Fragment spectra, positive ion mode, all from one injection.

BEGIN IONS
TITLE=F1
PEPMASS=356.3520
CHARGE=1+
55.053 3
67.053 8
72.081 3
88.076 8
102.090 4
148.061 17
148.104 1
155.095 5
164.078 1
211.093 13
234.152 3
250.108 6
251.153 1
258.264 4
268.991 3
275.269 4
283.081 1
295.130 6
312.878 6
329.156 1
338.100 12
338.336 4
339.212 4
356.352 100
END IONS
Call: Tentative composition C22H46NO2+. The call may need more than this one scan. Retention time: 1261 s.

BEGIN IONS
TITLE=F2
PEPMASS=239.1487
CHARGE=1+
45.034 100 C2H5O+
89.059 32 C4H9O2+
91.072 7
133.029 5
133.085 16 C6H13O3+
END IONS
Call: [M+H]+ of C10H22O6; probably pentaethylene glycol, OCCOCCOCCOCCOCCO or a near isomer. Likely class: Organooxygen compounds. Retention time: 1269 s.
Ranked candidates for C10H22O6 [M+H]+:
  pentaethylene glycol, OCCOCCOCCOCCOCCO, p=0.38
  not listed, p=0.62

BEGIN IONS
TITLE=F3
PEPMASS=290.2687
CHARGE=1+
44.050 5 C2H6N+
45.034 4 C2H5O+
56.049 6 C3H6N+
57.071 1
58.065 13 C3H8N+
68.048 6
69.070 6 C5H9+
72.081 4 C4H10N+
74.061 7 C3H8NO+
86.056 2
87.068 4
88.075 9 C4H10NO+
96.920 3
100.112 3 C6H14N+
111.045 9
111.067 1
118.086 14 C5H12NO2+
122.080 15 C4H12NO3+
133.095 2
158.944 2
206.133 1
213.075 4
228.227 8
242.246 42 C15H32NO+ (CH4O2 lost)
244.099 2
247.032 3
248.150 6
272.262 6
290.268 100 precursor
END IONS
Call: Ion C16H36NO3+, likely [M+H]+ of C16H35NO3; structure open. Retention time: 1229 s.

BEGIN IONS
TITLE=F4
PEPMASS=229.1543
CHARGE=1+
45.058 2
58.066 6 C3H8N+
60.081 15 C3H10N+ protonated trimethylamine
70.065 31 C4H8N+ pyrrolinium (proline/pyrrolidine immonium)
96.092 1
98.060 1
112.097 2
114.055 5 C5H8NO2+
114.091 2 C6H12NO+
124.076 15 C7H10NO+
126.089 1
142.086 43 C7H12NO2+ (C4H9NO lost)
170.082 1
229.154 100 precursor
END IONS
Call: [M]+ of C11H21N2O3, probably Tmap, CC(C(=O)N1CCCC1C(=O)[O-])[N+](C)(C)C. Likely class: Carboxylic acids and derivatives. Retention time: 1252 s.
Ranked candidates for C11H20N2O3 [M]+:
  Tmap, CC(C(=O)N1CCCC1C(=O)[O-])[N+](C)(C)C, p=0.70
  not listed, p=0.30

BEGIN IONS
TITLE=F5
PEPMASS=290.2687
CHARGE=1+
44.049 10 C2H6N+
45.034 8 C2H5O+
56.050 12 C3H6N+
57.070 13 C4H9+
58.065 3 C3H8N+
60.046 13
71.030 6
71.086 17 C5H11+
74.059 12
85.024 20
86.104 5
88.075 23 C4H10NO+
95.084 5
100.111 7
101.060 9 C5H9O2+
104.074 2
118.086 10 C5H12NO2+
122.081 8 C4H12NO3+
129.057 4
133.103 3
146.046 4
162.202 2
164.007 2
182.173 2
206.138 5
229.229 10
242.247 65 C15H32NO+ (CH4O2 lost)
242.853 8
243.238 3
253.052 8
253.085 2
263.076 6
290.268 100 precursor
END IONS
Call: Tentative composition C16H36NO3+. Retention time: 1263 s.

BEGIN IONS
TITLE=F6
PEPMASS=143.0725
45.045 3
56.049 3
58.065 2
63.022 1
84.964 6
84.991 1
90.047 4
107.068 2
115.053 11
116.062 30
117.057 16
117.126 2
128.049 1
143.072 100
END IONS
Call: Precursor loses HCN to 116.062. Retention time: 1239 s.

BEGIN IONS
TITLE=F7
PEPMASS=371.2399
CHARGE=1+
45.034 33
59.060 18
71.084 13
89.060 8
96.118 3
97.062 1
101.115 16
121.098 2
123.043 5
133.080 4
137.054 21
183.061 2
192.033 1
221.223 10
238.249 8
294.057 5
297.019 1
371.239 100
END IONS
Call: Small ions: 89.060 C4H9O2+, 59.060 C2H7N2+, 45.034 C2H5O+. Retention time: 1231 s.

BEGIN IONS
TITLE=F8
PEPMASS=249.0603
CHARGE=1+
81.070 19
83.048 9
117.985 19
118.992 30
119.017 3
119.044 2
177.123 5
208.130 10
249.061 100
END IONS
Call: Formula candidates: C13H11ClFN2+ (score 0.26, explains 62%). Retention time: 1227 s.

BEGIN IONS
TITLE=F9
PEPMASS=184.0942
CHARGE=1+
57.070 77 C4H9+
69.071 97 C5H9+
86.096 31 C5H12N+ (C2H3NaO3 lost)
102.091 43 C5H12NO+ (C2H3NaO2 lost)
125.021 100 C4H6NaO3+ (C3H9N lost)
169.069 6
END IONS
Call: Ion C7H15NNaO3+, likely [M+Na]+ of C7H15NO3; structure open. This scan alone may not settle the call. Retention time: 1229 s.

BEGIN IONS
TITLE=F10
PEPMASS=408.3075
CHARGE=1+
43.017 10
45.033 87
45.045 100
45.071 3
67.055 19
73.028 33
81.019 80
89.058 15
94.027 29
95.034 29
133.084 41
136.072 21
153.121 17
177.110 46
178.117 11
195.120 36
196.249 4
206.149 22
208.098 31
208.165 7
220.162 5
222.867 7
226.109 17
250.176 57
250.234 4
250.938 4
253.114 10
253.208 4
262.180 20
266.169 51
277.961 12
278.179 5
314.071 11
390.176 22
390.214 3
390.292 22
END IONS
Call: Small ions: 73.028 C3H5O2+, 67.055 C5H7+, 45.033 C2H5O+, 43.017 C2H3O+. Retention time: 1258 s.

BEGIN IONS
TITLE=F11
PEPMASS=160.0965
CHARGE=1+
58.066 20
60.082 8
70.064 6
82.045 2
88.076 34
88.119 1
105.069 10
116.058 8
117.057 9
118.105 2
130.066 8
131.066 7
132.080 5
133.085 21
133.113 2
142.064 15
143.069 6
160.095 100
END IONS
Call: The ion is C7H14NO3+. This scan alone may not settle the call. Retention time: 1241 s.

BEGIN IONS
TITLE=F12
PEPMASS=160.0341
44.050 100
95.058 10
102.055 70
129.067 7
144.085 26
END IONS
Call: Unassigned. Retention time: 1272 s.

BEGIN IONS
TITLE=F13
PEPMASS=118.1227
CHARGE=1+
44.050 68 C2H6N+ (C4H10O lost)
45.034 20 C2H5O+ (C4H11N lost)
46.065 5 C2H8N+ (C4H8O lost)
58.066 93 C3H8N+ (C3H8O lost)
59.074 100
70.065 4
72.081 40 C4H10N+ (C2H6O lost)
74.097 22 C4H12N+ (C2H4O lost)
91.054 5
100.112 24 C6H14N+ (H2O lost)
102.050 2
118.123 21 precursor
END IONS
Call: [M+H]+ of C6H15NO, probably N,N-Diethylethanolamine, CCN(CC)CCO. Likely class: Organonitrogen compounds. Retention time: 1248 s.
Ranked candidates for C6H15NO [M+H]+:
  N,N-Diethylethanolamine, CCN(CC)CCO, p=0.80
  not listed, p=0.20

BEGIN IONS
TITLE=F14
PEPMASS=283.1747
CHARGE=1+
41.038 5 C3H5+
45.034 100 C2H5O+
45.058 3
89.060 59 C4H9O2+
127.014 11
127.110 5
133.089 8
177.086 8
189.087 3
195.120 3
225.186 5
END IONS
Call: [M+H]+ of C12H26O7; best candidate, uncertain: Hexaethylene glycol, OCCOCCOCCOCCOCCOCCO. Likely class: Organooxygen compounds. Retention time: 1270 s.
Ranked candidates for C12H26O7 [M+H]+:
  Hexaethylene glycol, OCCOCCOCCOCCOCCOCCO, p=0.69
  not listed, p=0.31

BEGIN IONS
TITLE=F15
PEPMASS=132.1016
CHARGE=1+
41.039 24 C3H5+ (C3H9NO2 lost)
44.050 19 C2H6N+ (C4H8O2 lost)
45.034 8 C2H5O+ (C4H9NO lost)
62.024 6 CH4NO2+ (C5H10 lost)
62.928 7
63.025 2
69.070 36 C5H9+ (CH5NO2 lost)
71.074 2
77.039 8
79.053 5
86.097 88 C5H12N+ (CH2O2 lost)
91.054 19
93.054 4
103.953 6
104.051 13
105.069 12
115.056 17
116.043 3
117.058 100
118.061 8
END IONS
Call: [M+H]+ of C6H13NO2; probably Leucine, CC(C)CC(N)C(=O)O or a near isomer. Likely class: Carboxylic acids and derivatives. Retention time: 1245 s.
Ranked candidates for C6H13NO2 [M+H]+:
  Leucine, CC(C)CC(N)C(=O)O, p=0.75
  not listed, p=0.25

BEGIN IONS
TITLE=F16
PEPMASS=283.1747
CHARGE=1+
45.034 100 C2H5O+
58.067 7
67.053 5 C5H7+
89.060 55 C4H9O2+
133.084 21
177.080 2
177.111 6 C8H17O4+
221.072 2
221.164 10
240.269 3
END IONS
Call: [M+H]+ of C12H26O7; best candidate, uncertain: Hexaethylene glycol, OCCOCCOCCOCCOCCOCCO. Likely class: Organooxygen compounds. Retention time: 1236 s.
Ranked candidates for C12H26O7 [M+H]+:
  Hexaethylene glycol, OCCOCCOCCOCCOCCOCCO, p=0.68
  not listed, p=0.32

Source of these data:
Sample origin: Homo sapiens
Instrument: 6545 Q-TOF LC/MS
Sample metadata: dose: 8 uL injection
Dataset: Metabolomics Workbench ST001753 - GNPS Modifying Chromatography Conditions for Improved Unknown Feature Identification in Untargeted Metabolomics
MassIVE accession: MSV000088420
